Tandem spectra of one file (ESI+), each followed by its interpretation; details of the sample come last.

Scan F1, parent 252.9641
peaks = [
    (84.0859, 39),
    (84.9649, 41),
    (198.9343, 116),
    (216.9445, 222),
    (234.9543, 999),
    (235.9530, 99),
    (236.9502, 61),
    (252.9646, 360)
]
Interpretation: Reads as inorganic or metal-containing ion. Observed at 1.8 min.

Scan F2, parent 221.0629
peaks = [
    (70.0716, 77),
    (103.0583, 74),
    (107.0651, 244),
    (108.0730, 652),
    (120.0861, 400),
    (176.9896, 70),
    (185.0863, 573, "C9H14ClN2+ (loss of HCl)"),
    (186.0943, 999),
    (187.0949, 90),
    (221.0635, 214, "precursor")
]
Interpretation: Ion formula probably C9H15Cl2N2+. A better scan would help confirm this. Observed at 1.8 min.

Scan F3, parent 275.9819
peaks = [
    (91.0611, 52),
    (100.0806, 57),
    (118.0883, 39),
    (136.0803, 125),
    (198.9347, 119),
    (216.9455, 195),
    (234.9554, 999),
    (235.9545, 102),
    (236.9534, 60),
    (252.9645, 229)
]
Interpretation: Reads as inorganic or metal-containing ion. Observed at 1.9 min.

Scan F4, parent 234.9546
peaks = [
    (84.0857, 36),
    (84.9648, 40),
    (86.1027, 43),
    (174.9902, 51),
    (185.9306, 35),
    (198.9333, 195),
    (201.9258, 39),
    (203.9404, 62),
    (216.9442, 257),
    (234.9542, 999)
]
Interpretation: Reads as inorganic or metal-containing ion. Observed at 2.0 min.

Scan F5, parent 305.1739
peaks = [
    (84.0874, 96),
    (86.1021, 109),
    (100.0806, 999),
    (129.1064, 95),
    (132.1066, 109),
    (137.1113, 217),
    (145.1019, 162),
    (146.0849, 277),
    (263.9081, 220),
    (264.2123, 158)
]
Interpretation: Ion formula probably C13H25N2O6+. A better scan would help confirm this. Some main peaks are unassigned, so the spectrum may be mixed. Observed at 2.2 min.

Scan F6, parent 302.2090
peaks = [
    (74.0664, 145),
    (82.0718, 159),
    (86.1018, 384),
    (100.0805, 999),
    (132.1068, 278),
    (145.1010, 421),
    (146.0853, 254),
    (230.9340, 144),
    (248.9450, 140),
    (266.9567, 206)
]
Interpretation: Ion formula probably C14H28N3O4+. This ion alone may not settle the call. Some main peaks are unassigned, so the spectrum may be mixed. Observed at 2.3 min.

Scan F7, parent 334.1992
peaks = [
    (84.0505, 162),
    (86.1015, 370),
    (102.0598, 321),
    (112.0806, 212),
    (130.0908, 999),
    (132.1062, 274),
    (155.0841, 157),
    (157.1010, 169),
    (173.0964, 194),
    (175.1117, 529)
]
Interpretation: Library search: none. No formula scored well. Observed at 2.4 min.

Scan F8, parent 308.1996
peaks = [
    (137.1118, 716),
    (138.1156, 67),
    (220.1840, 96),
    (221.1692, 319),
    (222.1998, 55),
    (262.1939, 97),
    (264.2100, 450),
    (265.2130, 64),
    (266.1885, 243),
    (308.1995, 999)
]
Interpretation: Ion formula probably C16H26N3O3+. A better scan would help confirm this. Observed at 2.4 min.

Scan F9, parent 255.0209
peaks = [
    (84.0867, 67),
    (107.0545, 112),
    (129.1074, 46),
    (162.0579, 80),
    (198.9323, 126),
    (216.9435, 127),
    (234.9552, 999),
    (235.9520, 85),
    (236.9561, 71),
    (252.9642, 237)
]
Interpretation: Reads as inorganic or metal-containing ion. Observed at 2.4 min.

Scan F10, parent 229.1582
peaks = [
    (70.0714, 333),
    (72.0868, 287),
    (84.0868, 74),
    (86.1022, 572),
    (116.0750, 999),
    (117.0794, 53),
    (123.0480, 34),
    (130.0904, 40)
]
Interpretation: Ion formula probably C16H21O+. Possibly formed in the source. Some main peaks are unassigned, so the spectrum may be mixed. Observed at 2.4 min.

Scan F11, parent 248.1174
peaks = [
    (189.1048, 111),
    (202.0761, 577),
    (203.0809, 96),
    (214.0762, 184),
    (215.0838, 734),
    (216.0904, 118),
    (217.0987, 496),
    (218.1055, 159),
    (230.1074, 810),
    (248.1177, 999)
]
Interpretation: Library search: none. No formula scored well. Losses from the precursor: H2O to 230.1074, CH4O to 216.0904, C2H6O to 202.0761. Observed at 2.5 min.

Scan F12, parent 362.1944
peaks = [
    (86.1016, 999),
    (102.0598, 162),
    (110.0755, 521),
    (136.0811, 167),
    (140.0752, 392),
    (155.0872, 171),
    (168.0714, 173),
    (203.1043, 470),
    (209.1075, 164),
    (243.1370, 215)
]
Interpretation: Composition C15H28N3O7+; not identified further. A better scan would help confirm this. Some main peaks are unassigned, so the spectrum may be mixed. Observed at 2.5 min.

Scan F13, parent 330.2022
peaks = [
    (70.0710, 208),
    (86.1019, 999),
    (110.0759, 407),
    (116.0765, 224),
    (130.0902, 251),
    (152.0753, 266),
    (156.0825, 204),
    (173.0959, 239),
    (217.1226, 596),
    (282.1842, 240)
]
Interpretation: Likely formula C15H27N3O5 ([M+H]+, ion C15H28N3O5+). Some main peaks are unassigned, so the spectrum may be mixed. Observed at 2.5 min.

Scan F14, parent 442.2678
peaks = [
    (70.0709, 211),
    (86.1026, 192),
    (129.1080, 200),
    (133.0653, 168, "C9H9O+"),
    (147.1175, 187, "C11H15+"),
    (185.1691, 203),
    (203.1058, 176),
    (213.0923, 332, "C14H13O2+"),
    (230.1173, 999),
    (231.1176, 167)
]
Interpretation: Likely formula C20H35N5O6 ([M+H]+, ion C20H36N5O6+). A better scan would help confirm this. Observed at 2.5 min.

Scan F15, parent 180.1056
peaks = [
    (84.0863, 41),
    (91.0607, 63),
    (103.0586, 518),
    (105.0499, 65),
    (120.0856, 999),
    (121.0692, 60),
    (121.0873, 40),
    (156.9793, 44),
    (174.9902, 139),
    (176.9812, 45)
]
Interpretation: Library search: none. Formula candidates: C7H18NO2S+ (score 0.32, explains 46%). Losses from the precursor: C2H4O2 to 120.0856. Observed at 2.6 min.

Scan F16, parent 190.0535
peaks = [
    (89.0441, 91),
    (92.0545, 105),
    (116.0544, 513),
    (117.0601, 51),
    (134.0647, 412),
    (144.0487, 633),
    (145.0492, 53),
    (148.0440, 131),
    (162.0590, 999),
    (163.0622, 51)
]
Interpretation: Reads as metal adduct ion. Observed at 2.6 min.

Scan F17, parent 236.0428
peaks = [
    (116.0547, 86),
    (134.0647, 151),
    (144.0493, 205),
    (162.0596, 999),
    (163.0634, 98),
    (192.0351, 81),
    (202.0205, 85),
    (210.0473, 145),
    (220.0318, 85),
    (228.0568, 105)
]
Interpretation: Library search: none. Formula candidates: C8H14NO3S2+ (score 0.17, explains 50%). Observed at 2.6 min.

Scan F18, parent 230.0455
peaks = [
    (116.0548, 170, "C5H10NS+"),
    (116.0763, 224),
    (134.0644, 116, "C5H12NOS+ (loss of C2HNaO3)"),
    (143.0758, 117),
    (144.0500, 202, "C6H10NOS+ (loss of CH3NaO3)"),
    (158.1011, 211),
    (162.0587, 999, "C6H12NO2S+ (loss of CHNaO2)"),
    (163.0625, 444),
    (210.0454, 274),
    (220.0355, 119)
]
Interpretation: Likely formula C7H13NO4S ([M+Na]+, ion C7H13NNaO4S+). This ion alone may not settle the call. Observed at 2.6 min.

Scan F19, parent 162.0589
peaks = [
    (89.0439, 371),
    (106.0696, 57, "C4H12NS+ (loss of C2O2)"),
    (107.0536, 145, "C4H11OS+ (loss of C2HNO)"),
    (116.0540, 999, "C5H10NS+ (loss of CH2O2)"),
    (117.0594, 99),
    (133.0556, 69),
    (134.0642, 369, "C5H12NOS+ (loss of CO)"),
    (144.0490, 620, "C6H10NOS+ (loss of H2O)"),
    (145.0550, 50),
    (162.0591, 414, "precursor")
]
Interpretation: Likely formula C6H11NO2S ([M+H]+, ion C6H12NO2S+). A better scan would help confirm this. Observed at 2.6 min.

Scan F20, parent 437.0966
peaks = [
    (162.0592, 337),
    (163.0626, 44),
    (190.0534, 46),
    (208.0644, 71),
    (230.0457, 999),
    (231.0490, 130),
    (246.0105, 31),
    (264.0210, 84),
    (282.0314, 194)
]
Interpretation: Ion formula probably C20H18N2NaO8+. Observed at 2.6 min.

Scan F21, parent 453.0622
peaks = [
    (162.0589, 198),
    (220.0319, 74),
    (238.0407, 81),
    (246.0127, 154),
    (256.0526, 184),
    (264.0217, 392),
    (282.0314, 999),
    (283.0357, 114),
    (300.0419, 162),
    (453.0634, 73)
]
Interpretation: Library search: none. Formula candidates: C18H17N2O10S+ (score 0.24, explains 92%). Observed at 2.7 min.

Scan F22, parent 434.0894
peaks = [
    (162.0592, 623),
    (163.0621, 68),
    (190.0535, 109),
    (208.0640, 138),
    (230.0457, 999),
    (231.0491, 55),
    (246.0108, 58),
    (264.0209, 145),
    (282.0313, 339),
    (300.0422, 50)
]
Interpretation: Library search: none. Formula candidates: C15H20N3O10S+ (score 0.27, explains 96%). Observed at 2.7 min.

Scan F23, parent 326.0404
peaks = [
    (162.0587, 503),
    (233.0396, 999),
    (246.0466, 572, "C10H8N5OS+ (loss of CH4O2S)"),
    (260.0267, 251),
    (261.0337, 574),
    (264.0050, 245),
    (279.9987, 845, "C9H6N5O2S2+ (loss of C2H6O)"),
    (295.0229, 351),
    (308.0307, 511, "C11H10N5O2S2+ (loss of H2O)"),
    (326.0402, 334, "precursor")
]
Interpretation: [M+H]+ of C11H11N5O3S2, probably Urothion, CSc1c(C(O)CO)sc2nc3nc(N)[nH]c(=O)c3nc12. Observed at 2.7 min.
Structure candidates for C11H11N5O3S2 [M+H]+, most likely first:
Urothion, CSc1c(C(O)CO)sc2nc3nc(N)[nH]c(=O)c3nc12 (0.79)
not listed (0.21)

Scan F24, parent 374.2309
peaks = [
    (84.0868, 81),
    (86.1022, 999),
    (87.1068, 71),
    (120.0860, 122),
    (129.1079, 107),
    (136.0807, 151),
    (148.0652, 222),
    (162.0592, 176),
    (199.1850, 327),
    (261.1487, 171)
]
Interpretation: Ion formula probably C17H32N3O6+. Some main peaks are unassigned, so the spectrum may be mixed. Observed at 2.7 min.

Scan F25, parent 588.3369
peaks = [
    (86.1023, 374),
    (130.0543, 232),
    (147.0809, 998, "C10H11O+"),
    (198.0915, 197, "C13H12NO+"),
    (199.1847, 999),
    (218.1178, 628),
    (227.1788, 472, "C12H23N2O2+"),
    (284.2000, 245),
    (362.1689, 266, "C13H24N5O7+"),
    (588.3377, 440, "precursor")
]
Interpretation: Likely formula C25H45N7O9 ([M+H]+, ion C25H46N7O9+). Likely class: Polypeptides. A better scan would help confirm this. Observed at 2.8 min.

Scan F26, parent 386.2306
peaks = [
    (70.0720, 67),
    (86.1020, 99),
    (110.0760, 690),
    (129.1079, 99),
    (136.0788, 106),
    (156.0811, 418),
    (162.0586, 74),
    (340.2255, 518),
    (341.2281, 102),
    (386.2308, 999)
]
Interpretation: Ion formula probably C18H32N3O6+. A better scan would help confirm this. Observed at 2.8 min.

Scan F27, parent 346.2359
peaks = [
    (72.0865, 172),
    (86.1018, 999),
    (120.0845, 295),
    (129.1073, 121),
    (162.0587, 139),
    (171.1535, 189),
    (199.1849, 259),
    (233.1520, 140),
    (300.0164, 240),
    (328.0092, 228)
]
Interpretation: Ion formula probably C16H32N3O5+. A better scan would help confirm this. Some main peaks are unassigned, so the spectrum may be mixed. Observed at 2.8 min.

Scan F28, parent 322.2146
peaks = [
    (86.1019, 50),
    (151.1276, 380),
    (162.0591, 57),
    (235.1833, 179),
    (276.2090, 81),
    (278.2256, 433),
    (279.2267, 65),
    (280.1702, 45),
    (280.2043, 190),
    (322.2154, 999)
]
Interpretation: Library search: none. No formula scored well. Losses from the precursor: C2H2O to 280.2043, CO2 to 278.2256, CH2O2 to 276.2090. Observed at 2.8 min.

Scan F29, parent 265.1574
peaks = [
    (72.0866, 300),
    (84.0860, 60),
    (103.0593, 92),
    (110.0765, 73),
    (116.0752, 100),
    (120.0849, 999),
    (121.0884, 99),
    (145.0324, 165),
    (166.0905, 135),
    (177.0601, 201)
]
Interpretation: Likely formula C14H20N2O3 ([M+H]+, ion C14H21N2O3+). Some main peaks are unassigned, so the spectrum may be mixed. Observed at 2.8 min.

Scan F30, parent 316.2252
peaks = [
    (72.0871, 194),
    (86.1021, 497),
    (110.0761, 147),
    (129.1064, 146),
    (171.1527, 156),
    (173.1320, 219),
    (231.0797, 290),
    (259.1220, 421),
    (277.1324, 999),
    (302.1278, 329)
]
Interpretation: Ion formula probably C15H30N3O4+. A better scan would help confirm this. Some main peaks are unassigned, so the spectrum may be mixed. Observed at 2.8 min.

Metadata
Source: Mus musculus
MS platform: impact
Run details: infection phase: post; time: day 64 post-infection; material: feces; method: LC-MS C18 positive ESI, maXis Impact; treatment: Trypanosoma cruzi infection (CL+Luc); latitude and longitude as deposited: 32.84 N, 117.26 W; health: Chagas disease (infected); extract: 50% methanol
